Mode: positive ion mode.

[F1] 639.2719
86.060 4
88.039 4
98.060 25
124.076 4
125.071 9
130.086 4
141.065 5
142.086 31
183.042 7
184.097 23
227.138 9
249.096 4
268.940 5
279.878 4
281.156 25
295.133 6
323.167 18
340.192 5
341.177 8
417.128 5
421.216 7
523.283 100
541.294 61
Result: Precursor loses H3PO4 to 541.294. Low-mass fragments fit 142.086 C7H12NO2+, 141.065 C6H9N2O2+, 125.071 C6H9N2O+, 98.060 C5H8NO+. Retention 3.9 min.

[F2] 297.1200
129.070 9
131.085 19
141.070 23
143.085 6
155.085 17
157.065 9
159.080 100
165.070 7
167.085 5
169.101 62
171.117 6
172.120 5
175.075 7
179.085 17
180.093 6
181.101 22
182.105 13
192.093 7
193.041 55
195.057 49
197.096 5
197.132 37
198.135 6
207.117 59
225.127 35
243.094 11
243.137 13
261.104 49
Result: Low-mass fragments fit 171.117 C13H15+, 169.101 C13H13+, 155.085 C12H11+, 143.085 C11H11+, 141.070 C11H9+, 131.085 C10H11+, 129.070 C10H9+. Retention 3.8 min.

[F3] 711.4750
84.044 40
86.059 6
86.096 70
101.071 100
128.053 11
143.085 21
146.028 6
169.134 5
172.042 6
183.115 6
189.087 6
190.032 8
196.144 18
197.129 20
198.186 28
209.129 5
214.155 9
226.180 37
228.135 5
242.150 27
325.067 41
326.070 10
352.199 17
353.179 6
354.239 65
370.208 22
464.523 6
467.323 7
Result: Low-mass fragments fit 169.134 C9H17N2O+, 143.085 C11H11+, 101.071 C4H9N2O+, 86.096 C5H12N+, 86.059 C4H8NO+, 84.044 C4H6NO+. Commonly read as 86.096 (leucine or isoleucine immonium), 84.044 (glutamate or glutamine fragment), though other structures fit. Retention 3.8 min.

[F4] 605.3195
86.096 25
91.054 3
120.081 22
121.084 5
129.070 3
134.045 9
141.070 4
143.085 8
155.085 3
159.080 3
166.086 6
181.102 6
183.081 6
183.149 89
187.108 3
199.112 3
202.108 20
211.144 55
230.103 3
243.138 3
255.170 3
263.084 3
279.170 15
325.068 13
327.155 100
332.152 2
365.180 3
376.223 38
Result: Low-mass fragments fit 143.085 C11H11+, 120.081 C8H10N+, 86.096 C5H12N+. Commonly read as 120.081 (phenylalanine immonium), 86.096 (leucine or isoleucine immonium), though other structures fit. Retention 3.7 min.

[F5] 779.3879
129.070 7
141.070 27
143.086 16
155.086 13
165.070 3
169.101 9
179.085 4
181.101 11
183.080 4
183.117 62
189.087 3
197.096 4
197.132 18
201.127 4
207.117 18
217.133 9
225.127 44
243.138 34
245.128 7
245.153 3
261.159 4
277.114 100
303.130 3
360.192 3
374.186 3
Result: Low-mass fragments fit 169.101 C13H13+, 155.086 C12H11+, 143.086 C11H11+, 141.070 C11H9+, 129.070 C10H9+. Retention 3.8 min.

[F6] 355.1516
79.054 3 C6H7+
81.070 4 C6H9+
83.049 5 C5H7O+
91.054 3 C7H7+
93.070 4 C7H9+
95.085 3 C7H11+
105.070 3 C8H9+
107.085 2
109.065 2
109.101 2
115.036 19 C3H8NaO3+
119.085 2 C9H11+
131.086 2
135.117 2
143.085 3 C11H11+
145.101 3 C11H13+
181.101 4 C14H13+ loss of C5H11NaO5
184.112 2
222.022 3
224.016 5
255.112 3
256.026 2
263.104 4 C16H16NaO2+ loss of C3H8O3
301.215 2
309.091 1
311.125 4 C17H20NaO4+ loss of C2H4O
337.140 55 C19H22NaO4+ loss of H2O
355.151 100 C19H24NaO5+ precursor
Result: Ion formula probably C19H24NaO5+. Estimated probability 0.76. Retention 3.6 min.

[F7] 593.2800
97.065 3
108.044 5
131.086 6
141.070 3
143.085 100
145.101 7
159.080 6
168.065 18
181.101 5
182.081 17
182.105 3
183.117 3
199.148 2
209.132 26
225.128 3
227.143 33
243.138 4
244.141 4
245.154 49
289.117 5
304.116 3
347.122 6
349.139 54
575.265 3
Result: Low-mass fragments fit 168.065 C8H10NO3+, 145.101 C11H13+, 143.085 C11H11+, 131.086 C10H11+, 108.044 C6H6NO+. Retention 3.8 min.

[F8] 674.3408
86.096 20 C5H12N+
103.054 2
116.071 19 C5H10NO2+
120.081 100 C8H10N+
166.087 3
184.097 42 C9H14NO3+
207.113 7 C11H15N2O2+
212.092 36 C10H14NO4+
229.155 14 C11H21N2O3+
235.107 4 C12H15N2O3+
263.103 4 C13H15N2O4+
271.129 2
281.113 57 C13H17N2O5+
299.123 31 C13H19N2O6+
400.186 10 C21H26N3O5+
418.197 2
428.181 35 C22H26N3O6+
446.191 16 C22H28N3O7+
559.276 4
Result: Ion formula probably C33H48N5O10+. Estimated probability 0.58. Retention 3.7 min.

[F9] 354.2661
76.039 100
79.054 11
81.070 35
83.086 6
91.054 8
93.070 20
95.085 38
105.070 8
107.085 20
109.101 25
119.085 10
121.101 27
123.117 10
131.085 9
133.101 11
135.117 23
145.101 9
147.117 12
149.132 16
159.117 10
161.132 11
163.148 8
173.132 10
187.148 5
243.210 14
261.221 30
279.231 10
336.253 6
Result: Low-mass fragments fit 163.148 C12H19+, 161.132 C12H17+, 149.132 C11H17+, 147.117 C11H15+, 145.101 C11H13+, 135.117 C10H15+, 133.101 C10H13+, 131.085 C10H11+, 123.117 C9H15+, 121.101 C9H13+, 119.085 C9H11+, 109.101 C8H13+, 107.085 C8H11+, 105.070 C8H9+, 95.085 C7H11+, 93.070 C7H9+, 91.054 C7H7+, 83.086 C6H11+, 81.070 C6H9+, 79.054 C6H7+, 76.039 C2H6NO2+. Retention 3.7 min.

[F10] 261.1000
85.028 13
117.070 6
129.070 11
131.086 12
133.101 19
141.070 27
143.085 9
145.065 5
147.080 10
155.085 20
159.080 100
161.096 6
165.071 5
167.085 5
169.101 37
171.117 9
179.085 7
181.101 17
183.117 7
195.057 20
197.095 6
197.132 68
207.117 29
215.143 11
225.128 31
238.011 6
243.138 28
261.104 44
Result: Low-mass fragments fit 169.101 C13H13+, 155.085 C12H11+, 143.085 C11H11+, 141.070 C11H9+, 131.086 C10H11+, 129.070 C10H9+, 117.070 C9H9+, 85.028 C4H5O2+. Retention 3.8 min.

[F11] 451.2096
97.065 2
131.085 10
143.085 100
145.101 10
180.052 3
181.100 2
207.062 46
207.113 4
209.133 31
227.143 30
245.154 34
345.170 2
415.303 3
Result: Low-mass fragments fit 145.101 C11H13+, 143.085 C11H11+, 131.085 C10H11+. Retention 3.9 min.

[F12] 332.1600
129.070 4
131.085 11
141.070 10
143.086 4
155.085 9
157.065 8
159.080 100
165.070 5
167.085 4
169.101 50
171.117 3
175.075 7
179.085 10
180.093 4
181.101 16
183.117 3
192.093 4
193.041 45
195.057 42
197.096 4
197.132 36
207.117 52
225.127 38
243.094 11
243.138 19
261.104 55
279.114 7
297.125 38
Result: Low-mass fragments fit 169.101 C13H13+, 155.085 C12H11+, 141.070 C11H9+, 131.085 C10H11+. Retention 3.8 min.

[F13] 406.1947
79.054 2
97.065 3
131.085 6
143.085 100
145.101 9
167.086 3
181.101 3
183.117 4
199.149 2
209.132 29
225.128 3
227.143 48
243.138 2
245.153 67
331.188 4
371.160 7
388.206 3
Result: Low-mass fragments fit 145.101 C11H13+, 143.085 C11H11+, 131.085 C10H11+. Formula candidates: C18H29N3NaO6+ (91% of fragment height). Retention 3.7 min.

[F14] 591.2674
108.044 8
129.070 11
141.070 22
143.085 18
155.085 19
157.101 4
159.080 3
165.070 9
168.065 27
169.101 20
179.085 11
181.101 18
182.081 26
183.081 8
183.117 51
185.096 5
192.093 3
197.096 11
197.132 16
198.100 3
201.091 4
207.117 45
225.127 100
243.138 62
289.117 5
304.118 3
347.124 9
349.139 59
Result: Low-mass fragments fit 169.101 C13H13+, 168.065 C8H10NO3+, 155.085 C12H11+, 143.085 C11H11+, 141.070 C11H9+, 129.070 C10H9+, 108.044 C6H6NO+. Formula candidates: C34H37F2N2O5+ (100% of fragment height). Retention 3.8 min.

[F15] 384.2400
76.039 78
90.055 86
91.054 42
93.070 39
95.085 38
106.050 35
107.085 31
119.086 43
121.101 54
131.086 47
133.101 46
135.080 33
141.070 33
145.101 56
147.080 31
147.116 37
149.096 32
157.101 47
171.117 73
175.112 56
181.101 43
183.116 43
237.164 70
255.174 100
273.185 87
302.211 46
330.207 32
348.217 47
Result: Low-mass fragments fit 171.117 C13H15+, 157.101 C12H13+, 149.096 C10H13O+, 147.116 C11H15+, 145.101 C11H13+, 141.070 C11H9+, 135.080 C9H11O+, 133.101 C10H13+, 131.086 C10H11+, 121.101 C9H13+, 119.086 C9H11+, 107.085 C8H11+, 106.050 C3H8NO3+, 95.085 C7H11+, 93.070 C7H9+, 91.054 C7H7+, 90.055 C3H8NO2+, 76.039 C2H6NO2+. Commonly read as 91.054 (benzyl or tropylium), though other structures fit. Retention 3.7 min.

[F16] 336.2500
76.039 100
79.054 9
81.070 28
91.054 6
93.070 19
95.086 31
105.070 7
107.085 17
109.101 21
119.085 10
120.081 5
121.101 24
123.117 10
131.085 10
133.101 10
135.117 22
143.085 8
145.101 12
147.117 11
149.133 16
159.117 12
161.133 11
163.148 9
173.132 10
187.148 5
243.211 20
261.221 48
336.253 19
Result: Low-mass fragments fit 135.117 C10H15+, 133.101 C10H13+, 131.085 C10H11+, 123.117 C9H15+, 121.101 C9H13+, 119.085 C9H11+, 109.101 C8H13+, 107.085 C8H11+, 105.070 C8H9+, 95.086 C7H11+, 93.070 C7H9+, 91.054 C7H7+, 81.070 C6H9+, 79.054 C6H7+, 76.039 C2H6NO2+. Retention 3.7 min.

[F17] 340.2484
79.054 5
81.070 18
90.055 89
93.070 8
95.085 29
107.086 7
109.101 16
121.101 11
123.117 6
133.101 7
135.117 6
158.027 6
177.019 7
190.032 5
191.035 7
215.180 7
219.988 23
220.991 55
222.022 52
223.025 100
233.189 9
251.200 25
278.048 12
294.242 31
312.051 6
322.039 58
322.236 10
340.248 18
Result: Likely formula C19H33NO4 ([M+H]+, ion C19H34NO4+). Some main peaks are unassigned, so the spectrum may be mixed. Retention 3.7 min.

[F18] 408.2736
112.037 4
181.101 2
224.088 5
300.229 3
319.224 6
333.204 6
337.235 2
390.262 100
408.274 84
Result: Precursor loses H2O to 390.262. Formula candidates: C21H39NNaO5+ (100% of fragment height). Retention 3.8 min.

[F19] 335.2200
79.054 62 C6H7+
81.070 93 C6H9+
91.054 86 C7H7+
93.070 80 C7H9+
95.049 38 C6H7O+
95.085 71 C7H11+
97.065 43 C6H9O+
99.080 29 C6H11O+
105.070 79 C8H9+
107.085 55 C8H11+
109.065 35 C7H9O+
117.070 69 C9H9+
119.085 72 C9H11+
123.080 34 C8H11O+
129.070 39 C10H9+
131.085 100 C10H11+
133.101 47 C10H13+
143.085 30 C11H11+ loss of C7H21NaO4
145.101 45 C11H13+ loss of C7H19NaO4
147.080 61 C10H11O+ loss of C8H21NaO3
151.111 30 C10H15O+ loss of C8H17NaO3
165.091 39 C10H13O2+ loss of C8H19NaO2
169.101 32 C13H13+ loss of C5H19NaO4
266.006 92
289.179 31
299.199 66
317.210 53
335.221 94 C18H32NaO4+ precursor
Result: Ion formula probably C18H32NaO4+. Another ion of the same compound would help confirm this. Estimated probability 0.76. Retention 3.6 min.

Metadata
Sample origin: Pseudomonas
Instrument: Q Exactive
Study design: Bioactivity-guided fractionation of a crude Pseudomonas extract. The extract was separated by solid-phase extraction steps and numbered fractions, which were analysed by LC-MS/MS.
Fraction: 1
Dataset: Fractions Pseudomonas
Keywords: Bioactivity guided fractionation
Accession: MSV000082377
